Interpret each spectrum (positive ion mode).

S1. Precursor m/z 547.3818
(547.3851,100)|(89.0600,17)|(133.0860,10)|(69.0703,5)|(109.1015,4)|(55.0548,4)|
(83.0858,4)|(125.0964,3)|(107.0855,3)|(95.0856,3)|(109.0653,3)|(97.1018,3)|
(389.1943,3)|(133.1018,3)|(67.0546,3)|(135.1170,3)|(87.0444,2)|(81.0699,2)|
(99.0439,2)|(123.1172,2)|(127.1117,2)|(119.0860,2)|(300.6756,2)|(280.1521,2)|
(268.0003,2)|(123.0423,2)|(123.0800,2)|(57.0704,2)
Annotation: Likely formula C27H56O9 ([M+Na]+, ion C27H56NaO9+). Another ion of the same compound would help confirm this. Retention 324 s.
Assigned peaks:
m/z 547.3851 precursor
m/z 135.1170 C10H15+
m/z 133.1018 C10H13+
m/z 133.0860 C6H13O3+
m/z 127.1117 C8H15O+
m/z 125.0964 C8H13O+
m/z 123.1172 C9H15+
m/z 123.0800 C8H11O+
m/z 119.0860 C9H11+
m/z 109.1015 C8H13+
m/z 109.0653 C7H9O+
m/z 107.0855 C8H11+
m/z 99.0439 C5H7O2+
m/z 97.1018 C7H13+
m/z 95.0856 C7H11+
m/z 89.0600 C4H9O2+
m/z 87.0444 C4H7O2+
m/z 83.0858 C6H11+
m/z 81.0699 C6H9+
m/z 69.0703 C5H9+
m/z 67.0546 C5H7+
m/z 57.0704 C4H9+
m/z 55.0548 C4H7+

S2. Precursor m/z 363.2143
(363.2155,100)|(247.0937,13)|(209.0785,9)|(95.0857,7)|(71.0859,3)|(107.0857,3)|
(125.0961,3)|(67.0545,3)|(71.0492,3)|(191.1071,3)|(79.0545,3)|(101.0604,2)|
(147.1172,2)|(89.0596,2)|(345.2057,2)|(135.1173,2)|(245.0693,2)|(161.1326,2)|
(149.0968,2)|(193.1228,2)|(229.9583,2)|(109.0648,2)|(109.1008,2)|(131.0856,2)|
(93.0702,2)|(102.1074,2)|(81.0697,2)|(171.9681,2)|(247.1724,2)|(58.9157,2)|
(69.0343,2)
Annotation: Tentative composition C19H32NaO5+. Retention 323 s.
Assigned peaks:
m/z 363.2155 precursor
m/z 247.0937 C12H16NaO4+ loss of C7H16O
m/z 209.0785 C9H14NaO4+ loss of C10H18O
m/z 193.1228 C12H17O2+ loss of C7H15NaO3
m/z 191.1071 C12H15O2+ loss of C7H17NaO3
m/z 161.1326 C12H17+
m/z 149.0968 C10H13O+
m/z 147.1172 C11H15+
m/z 135.1173 C10H15+
m/z 131.0856 C10H11+
m/z 125.0961 C8H13O+
m/z 109.1008 C8H13+
m/z 109.0648 C7H9O+
m/z 107.0857 C8H11+
m/z 101.0604 C5H9O2+
m/z 95.0857 C7H11+
m/z 93.0702 C7H9+
m/z 81.0697 C6H9+
m/z 79.0545 C6H7+
m/z 71.0859 C5H11+
m/z 71.0492 C4H7O+
m/z 69.0343 C4H5O+
m/z 67.0545 C5H7+

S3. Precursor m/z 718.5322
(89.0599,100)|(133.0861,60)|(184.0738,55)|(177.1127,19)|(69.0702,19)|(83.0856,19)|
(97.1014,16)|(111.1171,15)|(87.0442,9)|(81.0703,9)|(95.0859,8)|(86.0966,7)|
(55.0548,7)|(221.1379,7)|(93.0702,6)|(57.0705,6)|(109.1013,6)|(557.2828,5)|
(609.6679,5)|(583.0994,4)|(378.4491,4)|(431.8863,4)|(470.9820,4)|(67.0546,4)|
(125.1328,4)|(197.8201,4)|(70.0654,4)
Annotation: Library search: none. Formula: undetermined. Small ions: 133.0861 C6H13O3+, 111.1171 C8H15+, 109.1013 C8H13+, 97.1014 C7H13+, 95.0859 C7H11+, 93.0702 C7H9+, 89.0599 C4H9O2+, 87.0442 C4H7O2+, 86.0966 C5H12N+, 83.0856 C6H11+, 81.0703 C6H9+, 69.0702 C5H9+, 57.0705 C4H9+, 55.0548 C4H7+. Commonly read as 133.0861 (polyethylene glycol unit), 89.0599 (polyethylene glycol unit), though other structures fit. Retention 324 s.

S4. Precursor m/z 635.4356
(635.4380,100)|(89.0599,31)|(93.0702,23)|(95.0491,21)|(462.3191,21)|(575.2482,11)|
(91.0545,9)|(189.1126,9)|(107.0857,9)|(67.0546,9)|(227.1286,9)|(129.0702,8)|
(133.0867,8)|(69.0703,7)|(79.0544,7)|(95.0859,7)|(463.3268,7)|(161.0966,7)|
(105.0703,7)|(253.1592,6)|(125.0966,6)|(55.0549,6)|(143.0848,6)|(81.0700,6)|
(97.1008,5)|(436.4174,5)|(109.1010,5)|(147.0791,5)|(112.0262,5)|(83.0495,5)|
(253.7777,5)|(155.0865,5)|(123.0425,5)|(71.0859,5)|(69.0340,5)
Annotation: [M+Na]+ of C31H64O11; a weak lead is CCCCCCCCCCCOCCOCCOCCOCCOCCOCCOCCOCCOCCOCCO or something close to it. Another ion of the same compound would help confirm this. Retention 320 s.
Assigned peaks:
m/z 635.4380 precursor
m/z 463.3268 C24H47O8+ loss of C7H17NaO3
m/z 253.1592 C18H21O+
m/z 227.1286 C12H19O4+
m/z 189.1126 C9H17O4+
m/z 161.0966 C11H13O+
m/z 155.0865 C12H11+
m/z 143.0848 C11H11+
m/z 133.0867 C6H13O3+
m/z 129.0702 C10H9+
m/z 125.0966 C8H13O+
m/z 109.1010 C8H13+
m/z 107.0857 C8H11+
m/z 105.0703 C8H9+
m/z 97.1008 C7H13+
m/z 95.0859 C7H11+
m/z 95.0491 C6H7O+
m/z 93.0702 C7H9+
m/z 91.0545 C7H7+
m/z 89.0599 C4H9O2+
m/z 83.0495 C5H7O+
m/z 81.0700 C6H9+
m/z 79.0544 C6H7+
m/z 71.0859 C5H11+
m/z 69.0703 C5H9+
m/z 69.0340 C4H5O+
m/z 67.0546 C5H7+
m/z 55.0549 C4H7+

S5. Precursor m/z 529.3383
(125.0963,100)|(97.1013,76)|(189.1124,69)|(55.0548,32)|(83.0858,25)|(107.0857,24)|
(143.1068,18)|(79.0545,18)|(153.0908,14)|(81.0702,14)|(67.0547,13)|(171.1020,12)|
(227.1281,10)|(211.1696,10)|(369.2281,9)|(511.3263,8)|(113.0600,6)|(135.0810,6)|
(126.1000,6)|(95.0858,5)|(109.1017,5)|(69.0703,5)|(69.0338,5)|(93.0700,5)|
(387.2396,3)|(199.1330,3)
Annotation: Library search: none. Candidate ion formulas, none certain: C28H49O9+ (score 0.65, explains 97%); C29H45N4O5+ (score 0.26, explains 97%). The first would be C28H48O9 as [M+H]+. Assuming C28H49O9+: fragment formulas: 511.3263 C28H47O8+, 369.2281 C20H33O6+, 227.1281 C12H19O4+, 211.1696 C13H23O2+, 189.1124 C9H17O4+, 171.1020 C9H15O3+, 153.0908 C9H13O2+, 143.1068 C8H15O2+, 135.0810 C9H11O+, 125.0963 C8H13O+, 113.0600 C6H9O2+, 109.1017 C8H13+, 107.0857 C8H11+, 97.1013 C7H13+, 95.0858 C7H11+, 93.0700 C7H9+, 83.0858 C6H11+, 81.0702 C6H9+, 79.0545 C6H7+, 69.0703 C5H9+, 69.0338 C4H5O+, 67.0547 C5H7+, 55.0548 C4H7+. Retention 321 s.

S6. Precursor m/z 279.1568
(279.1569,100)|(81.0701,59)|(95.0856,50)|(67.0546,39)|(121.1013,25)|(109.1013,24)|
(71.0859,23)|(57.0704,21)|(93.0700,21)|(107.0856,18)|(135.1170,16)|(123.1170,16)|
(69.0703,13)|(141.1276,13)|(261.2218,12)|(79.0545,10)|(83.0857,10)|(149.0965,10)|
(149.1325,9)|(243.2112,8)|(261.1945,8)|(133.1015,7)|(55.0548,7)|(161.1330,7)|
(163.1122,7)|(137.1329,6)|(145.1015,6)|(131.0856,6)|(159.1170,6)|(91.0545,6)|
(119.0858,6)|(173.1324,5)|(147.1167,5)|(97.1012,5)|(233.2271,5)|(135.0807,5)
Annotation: Tentative composition C14H24NaO4+. Retention 320 s.
Assigned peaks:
m/z 279.1569 precursor
m/z 173.1324 C13H17+ loss of CH7NaO4
m/z 163.1122 C11H15O+ loss of C3H9NaO3
m/z 161.1330 C12H17+ loss of C2H7NaO4
m/z 159.1170 C12H15+ loss of C2H9NaO4
m/z 149.1325 C11H17+ loss of C3H7NaO4
m/z 149.0965 C10H13O+ loss of C4H11NaO3
m/z 147.1167 C11H15+ loss of C3H9NaO4
m/z 145.1015 C11H13+ loss of C3H11NaO4
m/z 141.1276 C9H17O+ loss of C5H7NaO3
m/z 137.1329 C10H17+ loss of C4H7NaO4
m/z 135.1170 C10H15+ loss of C4H9NaO4
m/z 135.0807 C9H11O+ loss of C5H13NaO3
m/z 133.1015 C10H13+ loss of C4H11NaO4
m/z 131.0856 C10H11+ loss of C4H13NaO4
m/z 123.1170 C9H15+ loss of C5H9NaO4
m/z 121.1013 C9H13+ loss of C5H11NaO4
m/z 119.0858 C9H11+ loss of C5H13NaO4
m/z 109.1013 C8H13+ loss of C6H11NaO4
m/z 107.0856 C8H11+ loss of C6H13NaO4
m/z 97.1012 C7H13+ loss of C7H11NaO4
m/z 95.0856 C7H11+ loss of C7H13NaO4
m/z 93.0700 C7H9+ loss of C7H15NaO4
m/z 91.0545 C7H7+ loss of C7H17NaO4
m/z 83.0857 C6H11+ loss of C8H13NaO4
m/z 81.0701 C6H9+ loss of C8H15NaO4
m/z 79.0545 C6H7+
m/z 71.0859 C5H11+
m/z 69.0703 C5H9+
m/z 67.0546 C5H7+
m/z 57.0704 C4H9+
m/z 55.0548 C4H7+

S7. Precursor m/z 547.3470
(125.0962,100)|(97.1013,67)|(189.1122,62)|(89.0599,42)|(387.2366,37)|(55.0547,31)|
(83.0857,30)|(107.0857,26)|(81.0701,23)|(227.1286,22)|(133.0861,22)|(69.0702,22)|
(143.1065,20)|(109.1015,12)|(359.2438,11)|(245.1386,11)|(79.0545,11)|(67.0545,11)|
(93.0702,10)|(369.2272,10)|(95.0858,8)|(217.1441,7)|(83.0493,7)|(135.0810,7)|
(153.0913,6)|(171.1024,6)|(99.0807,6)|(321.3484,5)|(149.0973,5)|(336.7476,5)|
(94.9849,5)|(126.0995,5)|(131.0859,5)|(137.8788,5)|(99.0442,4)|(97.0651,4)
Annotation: Tentative composition C28H51O10+. Retention 322 s.
Assigned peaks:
m/z 387.2366 C20H35O7+ loss of C8H16O3
m/z 369.2272 C20H33O6+ loss of C8H18O4
m/z 359.2438 C19H35O6+ loss of C9H16O4
m/z 245.1386 C12H21O5+
m/z 227.1286 C12H19O4+
m/z 217.1441 C11H21O4+
m/z 189.1122 C9H17O4+
m/z 171.1024 C9H15O3+
m/z 153.0913 C9H13O2+
m/z 143.1065 C8H15O2+
m/z 135.0810 C9H11O+
m/z 133.0861 C6H13O3+
m/z 131.0859 C10H11+
m/z 125.0962 C8H13O+
m/z 109.1015 C8H13+
m/z 107.0857 C8H11+
m/z 99.0807 C6H11O+
m/z 99.0442 C5H7O2+
m/z 97.1013 C7H13+
m/z 97.0651 C6H9O+
m/z 95.0858 C7H11+
m/z 93.0702 C7H9+
m/z 89.0599 C4H9O2+
m/z 83.0857 C6H11+
m/z 83.0493 C5H7O+
m/z 81.0701 C6H9+
m/z 79.0545 C6H7+
m/z 69.0702 C5H9+
m/z 67.0545 C5H7+
m/z 55.0547 C4H7+

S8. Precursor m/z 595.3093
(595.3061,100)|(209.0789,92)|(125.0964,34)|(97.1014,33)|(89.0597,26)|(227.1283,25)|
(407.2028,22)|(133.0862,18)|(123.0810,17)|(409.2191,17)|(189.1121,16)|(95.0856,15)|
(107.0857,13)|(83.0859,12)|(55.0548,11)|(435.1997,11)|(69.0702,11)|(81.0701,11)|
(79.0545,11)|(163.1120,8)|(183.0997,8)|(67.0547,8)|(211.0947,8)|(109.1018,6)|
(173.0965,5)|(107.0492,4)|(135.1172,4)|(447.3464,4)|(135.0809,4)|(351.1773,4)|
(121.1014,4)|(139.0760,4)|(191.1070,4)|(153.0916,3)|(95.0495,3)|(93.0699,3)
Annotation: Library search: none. Candidate ion formulas, none certain: C29H48NaO11+ (score 0.25, explains 100%). Small ions: 163.1120 C11H15O+, 133.0862 C6H13O3+, 125.0964 C8H13O+, 123.0810 C8H11O+, 109.1018 C8H13+, 107.0857 C8H11+, 97.1014 C7H13+, 95.0856 C7H11+, 89.0597 C4H9O2+, 83.0859 C6H11+, 81.0701 C6H9+, 79.0545 C6H7+, 69.0702 C5H9+, 67.0547 C5H7+, 55.0548 C4H7+. Commonly read as 133.0862 (polyethylene glycol unit), 89.0597 (polyethylene glycol unit), though other structures fit. Retention 319 s.

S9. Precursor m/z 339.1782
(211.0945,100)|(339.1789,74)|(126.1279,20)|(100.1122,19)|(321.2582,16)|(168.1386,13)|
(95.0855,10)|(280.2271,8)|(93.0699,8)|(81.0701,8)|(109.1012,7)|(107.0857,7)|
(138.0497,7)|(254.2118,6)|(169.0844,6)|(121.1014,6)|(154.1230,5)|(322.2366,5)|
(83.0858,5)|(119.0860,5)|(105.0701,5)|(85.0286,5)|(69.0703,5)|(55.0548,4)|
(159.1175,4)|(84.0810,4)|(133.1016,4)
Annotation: Tentative composition C16H28NaO6+. Another ion of the same compound would help confirm this. Retention 319 s.
Assigned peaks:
m/z 339.1789 precursor
m/z 211.0945 C9H16NaO4+ loss of C7H12O2
m/z 169.0844 C7H14NaO3+ loss of C9H14O3
m/z 159.1175 C12H15+ loss of C4H13NaO6
m/z 121.1014 C9H13+
m/z 119.0860 C9H11+
m/z 109.1012 C8H13+
m/z 107.0857 C8H11+
m/z 105.0701 C8H9+
m/z 95.0855 C7H11+
m/z 93.0699 C7H9+
m/z 85.0286 C4H5O2+
m/z 83.0858 C6H11+
m/z 81.0701 C6H9+
m/z 69.0703 C5H9+
m/z 55.0548 C4H7+

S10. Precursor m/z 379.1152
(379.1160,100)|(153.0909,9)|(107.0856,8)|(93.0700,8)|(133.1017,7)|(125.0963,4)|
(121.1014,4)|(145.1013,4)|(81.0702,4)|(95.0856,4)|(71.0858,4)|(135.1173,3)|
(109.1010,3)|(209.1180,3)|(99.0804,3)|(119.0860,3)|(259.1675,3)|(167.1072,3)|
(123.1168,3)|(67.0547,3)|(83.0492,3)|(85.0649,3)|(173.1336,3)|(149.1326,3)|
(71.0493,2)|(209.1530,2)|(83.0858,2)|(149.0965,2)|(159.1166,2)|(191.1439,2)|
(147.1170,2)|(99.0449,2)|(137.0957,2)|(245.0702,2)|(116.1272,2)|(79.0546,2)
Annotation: Tentative composition C20H20NaO6+. A better scan would help confirm this. Retention 323 s.
Possible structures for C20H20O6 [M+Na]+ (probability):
0.11 Pluviatilol, COc1cc(C2OCC3C(c4ccc5c(c4)OCO5)OCC23)ccc1O
0.89 other
Assigned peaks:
m/z 379.1160 precursor
m/z 209.1180 C12H17O3+ loss of C8H3NaO3
m/z 173.1336 C13H17+
m/z 167.1072 C10H15O2+
m/z 159.1166 C12H15+
m/z 153.0909 C9H13O2+
m/z 149.0965 C10H13O+
m/z 147.1170 C11H15+
m/z 145.1013 C11H13+
m/z 137.0957 C9H13O+
m/z 135.1173 C10H15+
m/z 133.1017 C10H13+
m/z 125.0963 C8H13O+
m/z 123.1168 C9H15+
m/z 121.1014 C9H13+
m/z 119.0860 C9H11+
m/z 109.1010 C8H13+
m/z 107.0856 C8H11+
m/z 99.0804 C6H11O+
m/z 99.0449 C5H7O2+
m/z 95.0856 C7H11+
m/z 93.0700 C7H9+
m/z 85.0649 C5H9O+
m/z 83.0858 C6H11+
m/z 83.0492 C5H7O+
m/z 81.0702 C6H9+
m/z 79.0546 C6H7+
m/z 71.0858 C5H11+
m/z 71.0493 C4H7O+
m/z 67.0547 C5H7+

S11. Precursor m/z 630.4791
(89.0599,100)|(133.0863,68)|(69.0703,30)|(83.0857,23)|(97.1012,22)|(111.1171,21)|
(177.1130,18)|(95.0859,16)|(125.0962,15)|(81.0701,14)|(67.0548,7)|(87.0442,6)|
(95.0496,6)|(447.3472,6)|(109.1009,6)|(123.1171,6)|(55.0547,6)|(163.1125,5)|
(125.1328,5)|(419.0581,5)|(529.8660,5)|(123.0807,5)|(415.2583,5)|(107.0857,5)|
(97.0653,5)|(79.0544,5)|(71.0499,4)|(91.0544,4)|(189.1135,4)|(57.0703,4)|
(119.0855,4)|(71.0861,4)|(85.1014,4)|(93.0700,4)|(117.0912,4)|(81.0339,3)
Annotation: [M+NH4]+ of C31H64O11; a weak lead is CCCCCCCCCCCOCCOCCOCCOCCOCCOCCOCCOCCOCCOCCO or something close to it. Retention 320 s.
Possible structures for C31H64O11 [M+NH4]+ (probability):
0.07 CCCCCCCCCCCC(O)COCCOCCOCCOCCOCCOCCOCCOCCOCCO (in silico)
0.03 CCCCCCCCCCCOCCOCCOCCOCCOCCOCCOCCOCCOCCOCCO
0.90 other
Assigned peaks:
m/z 177.1130 C8H17O4+
m/z 163.1125 C11H15O+
m/z 133.0863 C6H13O3+
m/z 125.1328 C9H17+
m/z 125.0962 C8H13O+
m/z 123.1171 C9H15+
m/z 123.0807 C8H11O+
m/z 111.1171 C8H15+
m/z 109.1009 C8H13+
m/z 107.0857 C8H11+
m/z 97.1012 C7H13+
m/z 97.0653 C6H9O+
m/z 95.0859 C7H11+
m/z 95.0496 C6H7O+
m/z 91.0544 C7H7+
m/z 89.0599 C4H9O2+
m/z 87.0442 C4H7O2+
m/z 83.0857 C6H11+
m/z 81.0701 C6H9+
m/z 79.0544 C6H7+
m/z 71.0499 C4H7O+
m/z 69.0703 C5H9+
m/z 67.0548 C5H7+
m/z 57.0703 C4H9+
m/z 55.0547 C4H7+

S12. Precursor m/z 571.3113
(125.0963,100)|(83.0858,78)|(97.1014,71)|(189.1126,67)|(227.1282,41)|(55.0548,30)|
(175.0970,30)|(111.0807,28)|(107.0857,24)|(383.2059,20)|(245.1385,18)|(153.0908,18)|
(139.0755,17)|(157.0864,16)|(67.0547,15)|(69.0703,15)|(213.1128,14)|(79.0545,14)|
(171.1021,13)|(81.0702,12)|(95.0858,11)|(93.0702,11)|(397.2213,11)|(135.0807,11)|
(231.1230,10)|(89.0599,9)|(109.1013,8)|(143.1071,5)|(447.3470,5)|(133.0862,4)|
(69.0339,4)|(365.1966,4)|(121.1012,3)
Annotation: Likely formula C29H46O11 ([M+H]+, ion C29H47O11+). Retention 324 s.
Assigned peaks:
m/z 397.2213 C21H33O7+ loss of C8H14O4
m/z 383.2059 C20H31O7+ loss of C9H16O4
m/z 245.1385 C12H21O5+
m/z 231.1230 C11H19O5+
m/z 227.1282 C12H19O4+
m/z 213.1128 C11H17O4+
m/z 189.1126 C9H17O4+
m/z 175.0970 C8H15O4+
m/z 171.1021 C9H15O3+
m/z 157.0864 C8H13O3+
m/z 153.0908 C9H13O2+
m/z 143.1071 C8H15O2+
m/z 139.0755 C8H11O2+
m/z 135.0807 C9H11O+
m/z 133.0862 C6H13O3+
m/z 125.0963 C8H13O+
m/z 111.0807 C7H11O+
m/z 109.1013 C8H13+
m/z 107.0857 C8H11+
m/z 97.1014 C7H13+
m/z 95.0858 C7H11+
m/z 93.0702 C7H9+
m/z 89.0599 C4H9O2+
m/z 83.0858 C6H11+
m/z 81.0702 C6H9+
m/z 79.0545 C6H7+
m/z 69.0703 C5H9+
m/z 69.0339 C4H5O+
m/z 67.0547 C5H7+
m/z 55.0548 C4H7+

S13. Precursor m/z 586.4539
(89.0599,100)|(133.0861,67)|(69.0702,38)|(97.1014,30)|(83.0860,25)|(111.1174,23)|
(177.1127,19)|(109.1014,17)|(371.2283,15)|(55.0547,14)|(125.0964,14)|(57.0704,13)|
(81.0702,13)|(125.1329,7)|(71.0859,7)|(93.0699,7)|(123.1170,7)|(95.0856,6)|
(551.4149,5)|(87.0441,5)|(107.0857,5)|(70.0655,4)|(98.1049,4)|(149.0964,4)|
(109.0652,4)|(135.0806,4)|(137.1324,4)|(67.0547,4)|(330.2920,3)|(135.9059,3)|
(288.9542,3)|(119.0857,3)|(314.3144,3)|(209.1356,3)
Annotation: [M+NH4]+ of C29H60O10; a weak lead is CCCCCCCCCCCOCCOCCOCCOCCOCCOCCOCCOCCOCCO or something close to it. Retention 319 s.
Possible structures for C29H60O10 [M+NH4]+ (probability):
0.11 CCCCCCCCCCCC(O)COCCOCCOCCOCCOCCOCCOCCOCCO (in silico)
0.05 CCCCCCCCCCCOCCOCCOCCOCCOCCOCCOCCOCCOCCO
0.84 other
Assigned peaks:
m/z 551.4149 C29H59O9+ loss of H2O + NH3
m/z 371.2283 C16H35O9+
m/z 177.1127 C8H17O4+
m/z 149.0964 C10H13O+
m/z 133.0861 C6H13O3+
m/z 125.1329 C9H17+
m/z 125.0964 C8H13O+
m/z 123.1170 C9H15+
m/z 111.1174 C8H15+
m/z 109.1014 C8H13+
m/z 107.0857 C8H11+
m/z 97.1014 C7H13+
m/z 95.0856 C7H11+
m/z 93.0699 C7H9+
m/z 89.0599 C4H9O2+
m/z 87.0441 C4H7O2+
m/z 83.0860 C6H11+
m/z 81.0702 C6H9+
m/z 71.0859 C5H11+
m/z 69.0702 C5H9+
m/z 57.0704 C4H9+
m/z 55.0547 C4H7+

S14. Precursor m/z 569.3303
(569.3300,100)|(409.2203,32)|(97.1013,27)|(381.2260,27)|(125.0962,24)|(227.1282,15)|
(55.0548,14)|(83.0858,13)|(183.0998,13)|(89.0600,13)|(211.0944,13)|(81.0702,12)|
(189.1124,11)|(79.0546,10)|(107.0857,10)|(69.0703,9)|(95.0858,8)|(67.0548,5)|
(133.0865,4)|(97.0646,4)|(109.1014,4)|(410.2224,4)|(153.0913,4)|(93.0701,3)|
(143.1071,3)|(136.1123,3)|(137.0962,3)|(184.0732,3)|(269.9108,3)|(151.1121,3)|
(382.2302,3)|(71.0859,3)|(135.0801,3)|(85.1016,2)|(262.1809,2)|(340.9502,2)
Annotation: Tentative composition C28H50NaO10+. Retention 322 s.
Assigned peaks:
m/z 569.3300 precursor
m/z 409.2203 C20H34NaO7+ loss of C8H16O3
m/z 227.1282 C12H19O4+
m/z 211.0944 C9H16NaO4+
m/z 189.1124 C9H17O4+
m/z 183.0998 C8H16NaO3+
m/z 153.0913 C9H13O2+
m/z 151.1121 C10H15O+
m/z 143.1071 C8H15O2+
m/z 137.0962 C9H13O+
m/z 135.0801 C9H11O+
m/z 133.0865 C6H13O3+
m/z 125.0962 C8H13O+
m/z 109.1014 C8H13+
m/z 107.0857 C8H11+
m/z 97.1013 C7H13+
m/z 97.0646 C6H9O+
m/z 95.0858 C7H11+
m/z 93.0701 C7H9+
m/z 89.0600 C4H9O2+
m/z 85.1016 C6H13+
m/z 83.0858 C6H11+
m/z 81.0702 C6H9+
m/z 79.0546 C6H7+
m/z 71.0859 C5H11+
m/z 69.0703 C5H9+
m/z 67.0548 C5H7+
m/z 55.0548 C4H7+

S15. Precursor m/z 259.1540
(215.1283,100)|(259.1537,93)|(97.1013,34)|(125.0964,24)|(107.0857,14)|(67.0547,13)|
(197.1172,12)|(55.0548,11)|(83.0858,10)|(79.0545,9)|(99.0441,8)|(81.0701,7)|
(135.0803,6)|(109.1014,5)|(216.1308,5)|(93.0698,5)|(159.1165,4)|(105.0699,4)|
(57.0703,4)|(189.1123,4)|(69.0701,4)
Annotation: [M+H]+ of C13H22O5; a weak lead is 1,4,7-trioxacyclohexadecane-8,16-dione, O=C1CCCCCCCC(=O)OCCOCCO1 or something close to it. Retention 321 s.
Possible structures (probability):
0.33 1,4,7-trioxacyclohexadecane-8,16-dione, O=C1CCCCCCCC(=O)OCCOCCO1 as [M+H]+
0.05 9-[2-(2-hydroxyethoxy)ethoxy]-9-oxononanoic acid, O=C(O)CCCCCCCC(=O)OCCOCCO as [M+H-H2O]+
0.04 bis(2-hydroxyethyl) nonanedioate, O=C(CCCCCCCC(=O)OCCO)OCCO as [M+H-H2O]+
0.58 other
Assigned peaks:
m/z 259.1537 precursor
m/z 215.1283 C11H19O4+ loss of C2H4O
m/z 197.1172 C11H17O3+ loss of C2H6O2
m/z 159.1165 C12H15+ loss of CH8O5
m/z 135.0803 C9H11O+ loss of C4H12O4
m/z 125.0964 C8H13O+ loss of C5H10O4
m/z 109.1014 C8H13+ loss of C5H10O5
m/z 107.0857 C8H11+ loss of C5H12O5
m/z 105.0699 C8H9+ loss of C5H14O5
m/z 99.0441 C5H7O2+ loss of C8H16O3
m/z 97.1013 C7H13+ loss of C6H10O5
m/z 93.0698 C7H9+ loss of C6H14O5
m/z 83.0858 C6H11+ loss of C7H12O5
m/z 81.0701 C6H9+ loss of C7H14O5
m/z 79.0545 C6H7+ loss of C7H16O5
m/z 67.0547 C5H7+ loss of C8H16O5
m/z 55.0548 C4H7+

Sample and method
Sample origin: Homo sapiens
Mass spectrometer: Q Exactive
Method: C18 RP-UHPLC Q Exactive positive
Extract: 50% ethanol
Swab type: S3
Material: feces
Project: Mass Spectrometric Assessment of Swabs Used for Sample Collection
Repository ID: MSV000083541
